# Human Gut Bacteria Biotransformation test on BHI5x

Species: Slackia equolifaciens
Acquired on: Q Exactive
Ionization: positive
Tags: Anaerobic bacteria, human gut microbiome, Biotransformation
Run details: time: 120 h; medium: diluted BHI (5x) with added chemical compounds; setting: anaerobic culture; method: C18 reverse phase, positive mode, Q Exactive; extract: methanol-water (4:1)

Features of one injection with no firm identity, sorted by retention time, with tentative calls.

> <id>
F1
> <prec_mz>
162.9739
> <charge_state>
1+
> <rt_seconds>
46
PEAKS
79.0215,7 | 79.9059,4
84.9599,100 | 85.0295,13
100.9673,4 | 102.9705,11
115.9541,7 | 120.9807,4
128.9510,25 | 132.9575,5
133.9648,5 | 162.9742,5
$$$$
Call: Reads as inorganic or metal-containing ion. Estimated probability 0.80.

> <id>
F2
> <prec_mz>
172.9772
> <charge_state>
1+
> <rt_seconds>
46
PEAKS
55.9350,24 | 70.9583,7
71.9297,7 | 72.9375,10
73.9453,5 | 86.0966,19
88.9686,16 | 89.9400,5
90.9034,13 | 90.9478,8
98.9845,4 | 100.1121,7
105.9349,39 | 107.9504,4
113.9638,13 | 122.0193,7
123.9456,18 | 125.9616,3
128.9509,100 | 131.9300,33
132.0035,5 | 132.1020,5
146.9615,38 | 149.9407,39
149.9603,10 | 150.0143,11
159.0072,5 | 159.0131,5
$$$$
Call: Reads as inorganic or metal-containing ion. Estimated probability 0.80.

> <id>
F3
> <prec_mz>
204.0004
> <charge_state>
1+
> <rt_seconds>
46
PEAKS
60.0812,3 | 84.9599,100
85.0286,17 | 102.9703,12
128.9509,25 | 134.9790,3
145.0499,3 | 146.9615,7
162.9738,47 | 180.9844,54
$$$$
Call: Reads as inorganic or metal-containing ion. Estimated probability 0.80.

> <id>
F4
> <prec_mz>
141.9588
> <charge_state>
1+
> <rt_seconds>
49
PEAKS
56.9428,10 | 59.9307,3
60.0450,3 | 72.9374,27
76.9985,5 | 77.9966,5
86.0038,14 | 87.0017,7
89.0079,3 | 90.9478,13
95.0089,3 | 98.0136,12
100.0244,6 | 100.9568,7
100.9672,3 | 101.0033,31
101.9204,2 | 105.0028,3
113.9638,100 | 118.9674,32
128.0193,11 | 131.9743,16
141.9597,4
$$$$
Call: Probably not a sample metabolite as such: iron adduct ion, FeC3H4NO2+. Estimated probability 0.97.

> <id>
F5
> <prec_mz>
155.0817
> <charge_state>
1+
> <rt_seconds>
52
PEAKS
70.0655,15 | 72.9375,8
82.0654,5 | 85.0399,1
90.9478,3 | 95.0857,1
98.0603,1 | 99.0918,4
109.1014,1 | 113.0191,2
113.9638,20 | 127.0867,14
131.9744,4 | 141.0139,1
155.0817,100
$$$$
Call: The ion is C7H11N2O2+. Class: Carboxylic acids and derivatives. Estimated probability 0.99.
Peak assignments: 70.0655 C4H8N+; 82.0654 C5H8N+; 99.0918 C5H11N2+; 127.0867 C6H11N2O+; 155.0817 precursor

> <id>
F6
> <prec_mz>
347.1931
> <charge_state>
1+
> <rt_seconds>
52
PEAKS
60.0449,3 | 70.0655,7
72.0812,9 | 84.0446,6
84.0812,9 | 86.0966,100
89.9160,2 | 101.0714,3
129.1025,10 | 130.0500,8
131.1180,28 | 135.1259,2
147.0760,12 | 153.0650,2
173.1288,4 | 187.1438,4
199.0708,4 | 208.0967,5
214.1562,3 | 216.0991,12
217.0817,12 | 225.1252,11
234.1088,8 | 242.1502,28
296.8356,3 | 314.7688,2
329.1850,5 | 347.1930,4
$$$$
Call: Tentatively Ile-Gln-Ser, CCC(C)C(N)C(=O)NC(CCC(N)=O)C(=O)NC(CO)C(=O)O or a related isomer (C14H26N4O6, [M+H]+). Class: Polypeptides. Estimated probability 0.51.
Chance of each structure for C14H26N4O6 [M+H]+: Ile-Gln-Ser, CCC(C)C(N)C(=O)NC(CCC(N)=O)C(=O)NC(CO)C(=O)O, p=0.20; Leu-Gln-Ser, CC(C)CC(N)C(=O)NC(CCC(N)=O)C(=O)NC(CO)C(=O)O, p=0.12; none of these, p=0.68
Peak assignments: 70.0655 C4H8N+; 72.0812 C4H10N+; 84.0446 C4H6NO+; 84.0812 C5H10N+; 86.0966 C5H12N+; 129.1025 C6H13N2O+; 130.0500 C5H8NO3+; 131.1180 C6H15N2O+; 147.0760 C5H11N2O3+; 173.1288 C8H17N2O2+; 199.0708 C8H11N2O4+; 208.0967 C11H14NO3+; 216.0991 C8H14N3O4+; 217.0817 C8H13N2O5+; 234.1088 C8H16N3O5+; 242.1502 C11H20N3O3+; 347.1930 precursor

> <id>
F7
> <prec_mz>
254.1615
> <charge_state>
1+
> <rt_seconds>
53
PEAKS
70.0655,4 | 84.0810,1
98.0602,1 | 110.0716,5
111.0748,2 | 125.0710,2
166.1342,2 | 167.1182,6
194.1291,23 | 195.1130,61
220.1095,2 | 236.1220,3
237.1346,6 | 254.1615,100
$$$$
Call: Tentatively Verpacamide A, NC(N)=NCCCC1NC(=O)C2CCCN2C1=O or a related isomer (C11H19N5O2, [M+H]+). Class: Carboxylic acids and derivatives. Estimated probability 0.60.
Chance of each structure for C11H19N5O2 [M+H]+: Verpacamide A, NC(N)=NCCCC1NC(=O)C2CCCN2C1=O, p=0.60; none of these, p=0.40
Peak assignments: 70.0655 C4H8N+; 110.0716 C5H8N3+; 167.1182 C9H15N2O+; 194.1291 C10H16N3O+; 195.1130 C10H15N2O2+; 237.1346 C11H17N4O2+; 254.1615 precursor

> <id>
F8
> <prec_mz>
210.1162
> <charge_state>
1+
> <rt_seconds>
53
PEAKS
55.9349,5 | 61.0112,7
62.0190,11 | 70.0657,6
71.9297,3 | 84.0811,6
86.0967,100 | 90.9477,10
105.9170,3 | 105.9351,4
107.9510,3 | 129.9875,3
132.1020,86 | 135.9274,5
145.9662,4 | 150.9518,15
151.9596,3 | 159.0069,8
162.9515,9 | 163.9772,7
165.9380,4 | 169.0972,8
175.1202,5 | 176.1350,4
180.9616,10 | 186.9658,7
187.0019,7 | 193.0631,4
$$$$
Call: Candidate ion formulas, none certain: C8H20NO3S+ (48% of fragment height). Under C8H20NO3S+: assigned ions: 132.1020 C6H14NO2+, 86.0967 C5H12N+, 84.0811 C5H10N+, 70.0657 C4H8N+, 61.0112 C2H5S+. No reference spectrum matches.
